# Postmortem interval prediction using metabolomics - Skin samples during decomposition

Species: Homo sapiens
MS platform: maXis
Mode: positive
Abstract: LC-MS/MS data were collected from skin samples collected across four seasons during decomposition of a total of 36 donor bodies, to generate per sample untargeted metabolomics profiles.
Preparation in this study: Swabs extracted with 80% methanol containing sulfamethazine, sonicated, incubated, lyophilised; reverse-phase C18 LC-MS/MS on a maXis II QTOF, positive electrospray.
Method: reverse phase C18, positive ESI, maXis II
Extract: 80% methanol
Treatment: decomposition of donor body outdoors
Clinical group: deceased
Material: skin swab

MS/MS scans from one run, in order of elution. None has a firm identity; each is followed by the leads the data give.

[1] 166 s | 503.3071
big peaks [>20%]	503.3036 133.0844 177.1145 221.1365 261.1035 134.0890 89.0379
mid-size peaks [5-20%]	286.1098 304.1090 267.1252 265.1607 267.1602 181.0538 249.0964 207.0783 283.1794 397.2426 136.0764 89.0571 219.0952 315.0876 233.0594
[M+H]+ of C22H46O12, probably undecaethylene glycol, OCCOCCOCCOCCOCCOCCOCCOCCOCCOCCOCCO.

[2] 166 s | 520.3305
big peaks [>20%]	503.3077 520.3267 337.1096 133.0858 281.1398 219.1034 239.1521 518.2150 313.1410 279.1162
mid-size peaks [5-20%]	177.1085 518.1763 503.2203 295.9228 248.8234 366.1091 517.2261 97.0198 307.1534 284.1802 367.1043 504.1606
Best ion formula, uncertain: C22H50NO12+. This scan alone may not settle the call.

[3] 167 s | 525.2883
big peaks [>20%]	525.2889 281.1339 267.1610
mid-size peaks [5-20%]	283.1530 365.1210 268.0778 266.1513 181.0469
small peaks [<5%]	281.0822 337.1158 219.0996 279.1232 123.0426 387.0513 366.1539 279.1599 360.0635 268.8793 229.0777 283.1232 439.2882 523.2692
Composition C22H46NaO12+; not identified further. Class: Organooxygen compounds. This ion alone may not settle the call. Estimated probability 0.92.
Fragment ions: 525.2889: C22H46NaO12+ (precursor); 439.2882: C21H43O9+ (CH3NaO3 lost); 267.1610: C15H23O4+

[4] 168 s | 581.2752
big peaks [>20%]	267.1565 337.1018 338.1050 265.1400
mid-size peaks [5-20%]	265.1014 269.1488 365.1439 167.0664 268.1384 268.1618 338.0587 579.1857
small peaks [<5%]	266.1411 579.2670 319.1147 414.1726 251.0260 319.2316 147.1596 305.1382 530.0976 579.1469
Likely formula C31H42O9 ([M+Na]+, ion C31H42NaO9+). This scan alone may not settle the call. Estimated probability 0.71.
Fragment ions: 337.1018: C18H18NaO5+; 269.1488: C16H22NaO2+; 265.1400: C13H22NaO4+; 167.0664: C7H12NaO3+

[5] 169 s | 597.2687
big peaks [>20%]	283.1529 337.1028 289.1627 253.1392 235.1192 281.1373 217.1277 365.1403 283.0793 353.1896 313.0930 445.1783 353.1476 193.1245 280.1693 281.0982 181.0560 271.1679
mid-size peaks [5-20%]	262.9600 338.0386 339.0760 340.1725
Composition C26H45O15+; not identified further. This scan alone may not settle the call.

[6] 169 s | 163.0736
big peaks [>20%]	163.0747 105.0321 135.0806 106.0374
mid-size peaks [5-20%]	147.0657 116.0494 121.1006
Composition C10H11O2+; not identified further. This scan alone may not settle the call. Estimated probability 0.97.
Chance of each structure for C10H10O2 [M+H]+: Benzoylacetone, CC(=O)CC(=O)c1ccccc1, p=45%; Allyl benzoate, C=CCOC(=O)c1ccccc1, p=12%; something else, p=43%
Fragment ions: 163.0747: C10H11O2+ (precursor); 135.0806: C9H11O+ (CO lost); 105.0321: C7H5O+ (C3H6O lost)

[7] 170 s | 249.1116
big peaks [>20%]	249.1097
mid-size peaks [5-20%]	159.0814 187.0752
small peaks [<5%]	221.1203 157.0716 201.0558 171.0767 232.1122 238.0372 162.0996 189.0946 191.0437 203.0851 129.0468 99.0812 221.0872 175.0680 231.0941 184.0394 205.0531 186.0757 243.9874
Best ion formula, uncertain: C14H17O4+.

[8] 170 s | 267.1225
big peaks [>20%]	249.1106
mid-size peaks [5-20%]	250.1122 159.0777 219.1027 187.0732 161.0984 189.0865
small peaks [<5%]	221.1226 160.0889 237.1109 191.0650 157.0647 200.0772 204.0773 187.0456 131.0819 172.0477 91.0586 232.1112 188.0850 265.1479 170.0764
Best ion formula, uncertain: C15H15N4O+. This scan alone may not settle the call.

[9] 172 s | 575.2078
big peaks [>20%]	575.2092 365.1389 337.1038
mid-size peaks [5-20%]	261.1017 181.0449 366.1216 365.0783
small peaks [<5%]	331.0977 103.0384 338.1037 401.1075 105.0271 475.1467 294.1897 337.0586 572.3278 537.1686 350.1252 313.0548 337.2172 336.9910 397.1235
Best ion formula, uncertain: C27H36NaO12+. This scan alone may not settle the call. Estimated probability 0.79.
Fragment ions: 575.2092: C27H36NaO12+ (precursor); 397.1235: C20H22NaO7+; 337.1038: C18H18NaO5+; 337.0586: C15H13O9+; 331.0977: C12H20NaO9+; 103.0384: C4H7O3+

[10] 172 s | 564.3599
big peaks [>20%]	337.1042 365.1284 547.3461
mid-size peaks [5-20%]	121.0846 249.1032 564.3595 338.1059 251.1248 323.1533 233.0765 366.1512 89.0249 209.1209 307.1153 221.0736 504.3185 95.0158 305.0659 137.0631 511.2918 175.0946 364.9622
Best ion formula, uncertain: C24H54NO13+. This scan alone may not settle the call. Some main peaks are unassigned, so the spectrum may be mixed.

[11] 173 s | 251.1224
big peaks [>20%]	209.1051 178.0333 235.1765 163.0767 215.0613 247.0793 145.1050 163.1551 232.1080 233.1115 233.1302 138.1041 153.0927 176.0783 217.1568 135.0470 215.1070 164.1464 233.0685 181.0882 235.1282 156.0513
Neutral losses: H2O to 233.1115.

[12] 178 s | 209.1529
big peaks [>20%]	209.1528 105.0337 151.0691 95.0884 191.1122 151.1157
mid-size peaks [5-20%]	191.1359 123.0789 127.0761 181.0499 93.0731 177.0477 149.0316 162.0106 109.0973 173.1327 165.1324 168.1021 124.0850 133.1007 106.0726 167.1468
Best ion formula, uncertain: C13H21O2+.

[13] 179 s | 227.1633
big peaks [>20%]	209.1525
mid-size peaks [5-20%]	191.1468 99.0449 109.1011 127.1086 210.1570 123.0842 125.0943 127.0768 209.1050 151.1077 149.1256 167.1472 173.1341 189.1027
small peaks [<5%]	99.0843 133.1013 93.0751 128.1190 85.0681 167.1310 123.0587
Formula candidates: C13H23O3+ (score 0.90, explains 43%). Top candidate: [M+H]+ of C13H22O3. If C13H23O3+: assigned ions: 209.1525 C13H21O2+, 173.1341 C13H17+, 133.1013 C10H13+, 127.0768 C7H11O2+, 109.1011 C8H13+, 99.0449 C5H7O2+. Neutral losses: H2O to 209.1525.

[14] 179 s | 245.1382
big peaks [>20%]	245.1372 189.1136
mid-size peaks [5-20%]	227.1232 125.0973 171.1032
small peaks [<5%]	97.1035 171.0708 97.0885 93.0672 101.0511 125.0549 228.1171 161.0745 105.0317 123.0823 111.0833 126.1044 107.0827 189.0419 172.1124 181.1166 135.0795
Composition C12H21O5+; not identified further. This scan alone may not settle the call. Estimated probability 0.97.
Fragment ions: 245.1372: C12H21O5+ (precursor); 189.1136: C9H17O4+ (C3H4O lost); 171.1032: C9H15O3+ (C3H6O2 lost); 135.0795: C9H11O+; 125.0973: C8H13O+; 123.0823: C8H11O+

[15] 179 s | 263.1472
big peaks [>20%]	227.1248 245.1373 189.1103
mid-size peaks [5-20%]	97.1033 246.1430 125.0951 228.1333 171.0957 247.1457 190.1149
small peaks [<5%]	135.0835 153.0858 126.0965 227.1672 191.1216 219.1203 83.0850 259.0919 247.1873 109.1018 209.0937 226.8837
Likely formula C12H22O6 ([M+H]+, ion C12H23O6+). Class: Hydroxy acids and derivatives. This scan alone may not settle the call. Estimated probability 0.93.
Fragment ions: 245.1373: C12H21O5+ (H2O lost); 189.1103: C9H17O4+ (C3H6O2 lost); 125.0951: C8H13O+

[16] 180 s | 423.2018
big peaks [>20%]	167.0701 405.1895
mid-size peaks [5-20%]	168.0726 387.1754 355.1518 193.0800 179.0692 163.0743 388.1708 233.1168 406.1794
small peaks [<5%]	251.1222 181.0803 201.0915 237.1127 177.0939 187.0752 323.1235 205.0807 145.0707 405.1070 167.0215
[M+H]+ of C22H30O8; best candidate, uncertain: 5,5'-Dimethoxysecoisolariciresinol, COc1cc(CC(CO)C(CO)Cc2cc(OC)c(O)c(OC)c2)cc(OC)c1O. Class: Dibenzylbutane lignans. Estimated probability 0.56.
Chance of each structure for C22H30O8 [M+H]+: 5,5'-Dimethoxysecoisolariciresinol, COc1cc(CC(CO)C(CO)Cc2cc(OC)c(O)c(OC)c2)cc(OC)c1O, p=56%; something else, p=44%
Fragment ions: 405.1895: C22H29O7+ (H2O lost); 355.1518: C21H23O5+ (CH8O3 lost); 237.1127: C13H17O4+; 233.1168: C14H17O3+; 201.0915: C13H13O2+; 187.0752: C12H11O2+; 179.0692: C10H11O3+; 167.0701: C9H11O3+; 163.0743: C10H11O2+

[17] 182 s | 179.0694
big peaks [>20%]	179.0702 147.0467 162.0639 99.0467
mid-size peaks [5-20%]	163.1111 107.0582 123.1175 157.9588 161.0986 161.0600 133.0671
Likely formula C10H10O3 ([M+H]+, ion C10H11O3+). Some main peaks are unassigned, so the spectrum may be mixed.

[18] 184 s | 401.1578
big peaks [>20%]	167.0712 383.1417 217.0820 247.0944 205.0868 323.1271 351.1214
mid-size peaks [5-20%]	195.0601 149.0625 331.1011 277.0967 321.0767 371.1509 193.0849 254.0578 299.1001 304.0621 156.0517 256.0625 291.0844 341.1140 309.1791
Best ion formula, uncertain: C22H25O7+.

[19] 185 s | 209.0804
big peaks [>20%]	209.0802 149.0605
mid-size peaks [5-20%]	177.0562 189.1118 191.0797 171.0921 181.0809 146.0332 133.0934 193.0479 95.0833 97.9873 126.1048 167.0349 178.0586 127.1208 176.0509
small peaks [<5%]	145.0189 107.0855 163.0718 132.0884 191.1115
Composition C11H13O4+; not identified further.

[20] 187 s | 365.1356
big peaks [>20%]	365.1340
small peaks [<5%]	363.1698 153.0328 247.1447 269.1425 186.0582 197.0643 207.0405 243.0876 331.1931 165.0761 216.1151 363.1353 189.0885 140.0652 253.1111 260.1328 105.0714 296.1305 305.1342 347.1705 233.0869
Composition C20H22NaO5+; not identified further. This ion alone may not settle the call.

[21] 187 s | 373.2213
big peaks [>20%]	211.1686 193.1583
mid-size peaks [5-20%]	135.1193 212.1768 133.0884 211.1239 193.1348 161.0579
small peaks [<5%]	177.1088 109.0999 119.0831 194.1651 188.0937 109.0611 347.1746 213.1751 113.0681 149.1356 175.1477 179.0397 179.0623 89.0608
Likely formula C19H32O7 ([M+H]+, ion C19H33O7+). This scan alone may not settle the call. Estimated probability 0.89.
Fragment ions: 211.1686: C13H23O2+; 193.1583: C13H21O+

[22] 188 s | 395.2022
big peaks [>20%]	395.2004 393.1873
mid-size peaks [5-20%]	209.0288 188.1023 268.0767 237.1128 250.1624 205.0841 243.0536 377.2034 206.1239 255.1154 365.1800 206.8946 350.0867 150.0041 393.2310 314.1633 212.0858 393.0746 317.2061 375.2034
Composition C19H32NaO7+; not identified further. This ion alone may not settle the call.
